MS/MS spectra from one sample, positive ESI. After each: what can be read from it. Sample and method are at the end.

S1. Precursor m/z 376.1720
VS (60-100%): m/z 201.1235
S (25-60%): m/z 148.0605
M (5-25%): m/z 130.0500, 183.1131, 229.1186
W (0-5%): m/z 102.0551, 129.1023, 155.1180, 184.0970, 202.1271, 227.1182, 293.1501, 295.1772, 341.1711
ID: Tentatively Asp-Leu-Glu, CC(C)CC(NC(=O)C(N)CC(=O)O)C(=O)NC(CCC(=O)O)C(=O)O or a related isomer (C15H25N3O8, [M+H]+). Confidence 0.51. RT = 0.7 min.
Annotated peaks: 229.1186 C10H17N2O4+ loss of C5H9NO4 | 201.1235 C9H17N2O3+ loss of C6H9NO5 | 183.1131 C9H15N2O2+ loss of C6H11NO6 | 155.1180 C8H15N2O+ | 148.0605 C5H10NO4+ | 130.0500 C5H8NO3+
Structure candidates for C15H25N3O8 [M+H]+, most likely first: Asp-Ile-Glu, CCC(C)C(NC(=O)C(N)CC(=O)O)C(=O)NC(CCC(=O)O)C(=O)O (0.11) | Asp-Leu-Glu, CC(C)CC(NC(=O)C(N)CC(=O)O)C(=O)NC(CCC(=O)O)C(=O)O (0.09) | CC(C)CC(NC(=O)CC(N)C(=O)O)C(=O)NC(CCC(=O)O)C(=O)O (in silico) (0.04) | other (0.76)

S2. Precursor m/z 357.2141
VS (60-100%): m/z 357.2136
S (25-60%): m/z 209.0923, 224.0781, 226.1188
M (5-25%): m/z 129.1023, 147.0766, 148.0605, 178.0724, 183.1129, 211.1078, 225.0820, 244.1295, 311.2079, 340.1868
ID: Ion formula probably C16H29N4O5+. A better scan would help confirm this. Confidence 0.74. RT = 0.8 min.
Annotated peaks: 357.2136 C16H29N4O5+ (precursor) | 340.1868 C16H26N3O5+ loss of NH3 | 311.2079 C15H27N4O3+ loss of CH2O2 | 244.1295 C10H18N3O4+ loss of C6H11NO | 226.1188 C10H16N3O3+ loss of C6H13NO2 | 211.1078 C10H15N2O3+ loss of C6H14N2O2 | 209.0923 C10H13N2O3+ loss of C6H16N2O2 | 183.1129 C9H15N2O2+ loss of C7H14N2O3 | 148.0605 C5H10NO4+ | 147.0766 C5H11N2O3+ | 129.1023 C6H13N2O+

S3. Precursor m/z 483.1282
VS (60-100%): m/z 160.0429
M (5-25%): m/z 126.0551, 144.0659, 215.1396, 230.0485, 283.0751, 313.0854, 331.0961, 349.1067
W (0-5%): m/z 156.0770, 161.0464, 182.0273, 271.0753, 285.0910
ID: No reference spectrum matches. Formula: undetermined. By mass alone: 144.0659 C6H10NO3+, 126.0551 C6H8NO2+. RT = 0.8 min

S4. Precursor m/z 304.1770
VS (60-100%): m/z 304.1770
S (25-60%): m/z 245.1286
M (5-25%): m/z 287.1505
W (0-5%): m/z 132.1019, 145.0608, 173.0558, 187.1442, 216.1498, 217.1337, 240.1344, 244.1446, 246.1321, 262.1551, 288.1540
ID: Tentatively N=C(N)NCCCC1NC(=O)C(Cc2ccccc2)NC1=O or a related isomer (C15H21N5O2, [M+H]+). Class: Carboxylic acids and derivatives. Confidence 0.64. RT = 0.9 min.
Annotated peaks: 304.1770 C15H22N5O2+ (precursor) | 287.1505 C15H19N4O2+ loss of NH3 | 245.1286 C14H17N2O2+ loss of CH5N3 | 244.1446 C14H18N3O+ loss of CH4N2O | 217.1337 C13H17N2O+ loss of C2H5N3O | 132.1019 C6H14NO2+ loss of C9H8N4
Structure candidates for C15H21N5O2 [M+H]+, most likely first: N=C(N)NCCCC1NC(=O)C(Cc2ccccc2)NC1=O (0.64) | other (0.36)

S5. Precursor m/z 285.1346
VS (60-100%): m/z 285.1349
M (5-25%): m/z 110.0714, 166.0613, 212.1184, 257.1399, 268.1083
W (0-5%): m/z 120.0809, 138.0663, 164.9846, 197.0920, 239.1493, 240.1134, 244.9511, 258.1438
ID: Tentatively CYCLO(-HIS-PHE), O=C1NC(Cc2cnc[nH]2)C(=O)NC1Cc1ccccc1 or a related isomer (C15H16N4O2, [M+H]+). Confidence 0.65. RT = 0.9 min.
Annotated peaks: 285.1349 C15H17N4O2+ (precursor) | 268.1083 C15H14N3O2+ loss of NH3 | 257.1399 C14H17N4O+ loss of CO | 240.1134 C14H14N3O+ loss of CH3NO | 212.1184 C13H14N3+ loss of C2H3NO2 | 166.0613 C7H8N3O2+ loss of C8H9N | 138.0663 C6H8N3O+ loss of C9H9NO | 120.0809 C8H10N+ loss of C7H7N3O2 | 110.0714 C5H8N3+ loss of C10H9NO2
Structure candidates, most likely first: CYCLO(-HIS-PHE), O=C1NC(Cc2cnc[nH]2)C(=O)NC1Cc1ccccc1 as [M+H]+ (0.65) | Phe-his, NC(Cc1ccccc1)C(=O)NC(Cc1cnc[nH]1)C(=O)O as [M+H-H2O]+ (0.07) | other (0.28)

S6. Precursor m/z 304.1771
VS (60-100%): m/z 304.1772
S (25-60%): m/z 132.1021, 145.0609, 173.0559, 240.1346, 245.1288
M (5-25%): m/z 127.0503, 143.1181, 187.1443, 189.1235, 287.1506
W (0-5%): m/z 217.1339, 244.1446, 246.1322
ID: Tentatively N=C(N)NCCCC1NC(=O)C(Cc2ccccc2)NC1=O or a related isomer (C15H21N5O2, [M+H]+). Class: Carboxylic acids and derivatives. Confidence 0.60. RT = 1.0 min.
Annotated peaks: 304.1772 C15H22N5O2+ (precursor) | 287.1506 C15H19N4O2+ loss of NH3 | 245.1288 C14H17N2O2+ loss of CH5N3 | 244.1446 C14H18N3O+ loss of CH4N2O | 217.1339 C13H17N2O+ loss of C2H5N3O | 187.1443 C9H19N2O2+ loss of C6H3N3 | 143.1181 C7H15N2O+ loss of C8H7N3O | 132.1021 C6H14NO2+ loss of C9H8N4 | 127.0503 C5H7N2O2+ loss of C10H15N3
Structure candidates for C15H21N5O2 [M+H]+, most likely first: N=C(N)NCCCC1NC(=O)C(Cc2ccccc2)NC1=O (0.60) | other (0.40)

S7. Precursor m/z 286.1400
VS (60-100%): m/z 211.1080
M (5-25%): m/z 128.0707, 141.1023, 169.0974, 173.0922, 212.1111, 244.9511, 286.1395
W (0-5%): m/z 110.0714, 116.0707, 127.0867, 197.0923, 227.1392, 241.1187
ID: Likely formula C12H19N3O5 ([M+H]+, ion C12H20N3O5+). Confidence 0.75. RT = 1.0 min.
Annotated peaks: 286.1395 C12H20N3O5+ (precursor) | 241.1187 C11H17N2O4+ loss of CH3NO | 211.1080 C10H15N2O3+ loss of C2H5NO2 | 197.0923 C9H13N2O3+ loss of C3H7NO2 | 173.0922 C7H13N2O3+ loss of C5H7NO2 | 169.0974 C8H13N2O2+ loss of C4H7NO3 | 141.1023 C7H13N2O+ loss of C5H7NO4 | 128.0707 C6H10NO2+ loss of C6H10N2O3

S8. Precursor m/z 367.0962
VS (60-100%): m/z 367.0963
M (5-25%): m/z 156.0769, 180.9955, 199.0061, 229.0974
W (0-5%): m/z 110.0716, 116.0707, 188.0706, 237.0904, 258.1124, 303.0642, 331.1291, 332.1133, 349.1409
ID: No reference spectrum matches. Formula: undetermined. By mass alone: 156.0769 C6H10N3O2+, 116.0707 C5H10NO2+, 110.0716 C5H8N3+. RT = 1.0 min

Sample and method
Source: Flavobacterium sp. GV063
Instrument: Q Exactive
Material: culture supernatant
Extract: methanol-water (1:1)
Medium: R2A
Method: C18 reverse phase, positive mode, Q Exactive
Strain: Flavobacterium sp. GV063
Project: Populus trees 153 microbial isolates
